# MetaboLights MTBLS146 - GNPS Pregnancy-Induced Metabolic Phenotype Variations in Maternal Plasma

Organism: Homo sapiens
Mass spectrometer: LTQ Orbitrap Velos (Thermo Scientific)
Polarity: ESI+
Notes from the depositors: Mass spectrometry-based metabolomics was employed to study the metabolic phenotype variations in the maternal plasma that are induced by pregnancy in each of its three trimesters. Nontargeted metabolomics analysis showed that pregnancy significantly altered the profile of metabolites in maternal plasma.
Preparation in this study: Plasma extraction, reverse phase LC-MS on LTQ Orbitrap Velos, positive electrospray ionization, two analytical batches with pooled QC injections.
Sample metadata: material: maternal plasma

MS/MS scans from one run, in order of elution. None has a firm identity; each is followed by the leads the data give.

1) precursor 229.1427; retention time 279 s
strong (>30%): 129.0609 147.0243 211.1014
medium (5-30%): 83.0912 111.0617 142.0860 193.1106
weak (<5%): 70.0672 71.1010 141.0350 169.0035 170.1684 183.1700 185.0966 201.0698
Ion formula probably C12H21O4+. This scan alone may not settle the call. Much of the strong signal is not assigned to this ion.

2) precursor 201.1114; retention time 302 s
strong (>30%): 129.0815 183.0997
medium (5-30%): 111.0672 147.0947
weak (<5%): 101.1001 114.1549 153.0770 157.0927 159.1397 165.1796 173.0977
Ion formula probably C10H17O4+. This scan alone may not settle the call. Much of the strong signal is not assigned to this ion.

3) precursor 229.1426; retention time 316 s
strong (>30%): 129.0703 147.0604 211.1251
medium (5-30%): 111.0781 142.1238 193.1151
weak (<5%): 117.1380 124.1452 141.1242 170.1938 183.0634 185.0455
Ion formula probably C12H21O4+. This scan alone may not settle the call. Much of the strong signal is not assigned to this ion.

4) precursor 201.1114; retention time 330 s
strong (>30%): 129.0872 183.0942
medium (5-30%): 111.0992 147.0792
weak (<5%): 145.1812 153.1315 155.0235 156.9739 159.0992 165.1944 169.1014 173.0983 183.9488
Ion formula probably C10H17O4+. This scan alone may not settle the call. Much of the strong signal is not assigned to this ion.

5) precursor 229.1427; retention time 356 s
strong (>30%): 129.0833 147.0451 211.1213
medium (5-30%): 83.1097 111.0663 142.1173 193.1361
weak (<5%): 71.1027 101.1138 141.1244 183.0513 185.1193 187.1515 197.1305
Ion formula probably C12H21O4+. This scan alone may not settle the call. Much of the strong signal is not assigned to this ion.

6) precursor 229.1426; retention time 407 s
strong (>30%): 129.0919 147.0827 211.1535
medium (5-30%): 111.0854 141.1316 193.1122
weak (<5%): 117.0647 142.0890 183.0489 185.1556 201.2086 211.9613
Ion formula probably C12H21O4+. This scan alone may not settle the call. Much of the strong signal is not assigned to this ion.

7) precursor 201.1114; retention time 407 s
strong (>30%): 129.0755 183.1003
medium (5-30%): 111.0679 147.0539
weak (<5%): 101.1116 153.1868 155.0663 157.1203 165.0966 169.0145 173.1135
Ion formula probably C10H17O4+. This scan alone may not settle the call. Much of the strong signal is not assigned to this ion.

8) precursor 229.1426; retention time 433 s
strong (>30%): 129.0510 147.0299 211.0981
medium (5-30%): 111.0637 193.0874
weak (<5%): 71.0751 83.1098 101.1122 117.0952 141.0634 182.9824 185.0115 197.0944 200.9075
Ion formula probably C12H21O4+. This scan alone may not settle the call. Much of the strong signal is not assigned to this ion.

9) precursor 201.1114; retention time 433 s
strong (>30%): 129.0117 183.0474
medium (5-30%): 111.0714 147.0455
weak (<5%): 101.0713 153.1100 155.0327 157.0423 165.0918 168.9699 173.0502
Ion formula probably C10H17O4+. This scan alone may not settle the call. Much of the strong signal is not assigned to this ion.

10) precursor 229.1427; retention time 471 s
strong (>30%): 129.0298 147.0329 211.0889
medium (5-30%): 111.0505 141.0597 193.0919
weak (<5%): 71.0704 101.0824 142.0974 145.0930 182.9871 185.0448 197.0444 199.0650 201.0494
Ion formula probably C12H21O4+. This scan alone may not settle the call. Much of the strong signal is not assigned to this ion.

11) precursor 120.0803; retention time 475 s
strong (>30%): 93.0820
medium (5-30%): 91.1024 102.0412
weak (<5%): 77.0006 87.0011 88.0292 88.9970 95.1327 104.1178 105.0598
Ion formula probably C8H10N+. This scan alone may not settle the call. Much of the strong signal is not assigned to this ion.

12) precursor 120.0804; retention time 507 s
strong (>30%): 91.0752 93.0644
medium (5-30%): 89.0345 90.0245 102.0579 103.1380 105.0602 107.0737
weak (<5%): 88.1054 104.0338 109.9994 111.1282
Ion formula probably C8H10N+. This scan alone may not settle the call. Much of the strong signal is not assigned to this ion.

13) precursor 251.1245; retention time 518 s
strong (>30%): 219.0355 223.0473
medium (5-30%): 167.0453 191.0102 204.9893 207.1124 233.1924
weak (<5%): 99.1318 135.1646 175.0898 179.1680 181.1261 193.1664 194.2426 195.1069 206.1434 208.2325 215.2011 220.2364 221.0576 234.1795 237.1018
Ion formula probably C12H20NaO4+. This ion alone may not settle the call. Much of the strong signal is not assigned to this ion.

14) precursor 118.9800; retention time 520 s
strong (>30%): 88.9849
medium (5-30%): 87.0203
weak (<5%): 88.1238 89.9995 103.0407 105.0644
Reads as inorganic or metal-containing ion. This scan alone may not settle the call.

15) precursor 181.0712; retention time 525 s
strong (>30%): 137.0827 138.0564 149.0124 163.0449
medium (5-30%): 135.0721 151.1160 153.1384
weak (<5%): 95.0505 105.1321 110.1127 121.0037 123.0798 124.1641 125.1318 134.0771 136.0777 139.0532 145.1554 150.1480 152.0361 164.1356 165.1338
Ion formula probably C7H9N4O2+. This scan alone may not settle the call. Much of the strong signal is not assigned to this ion.
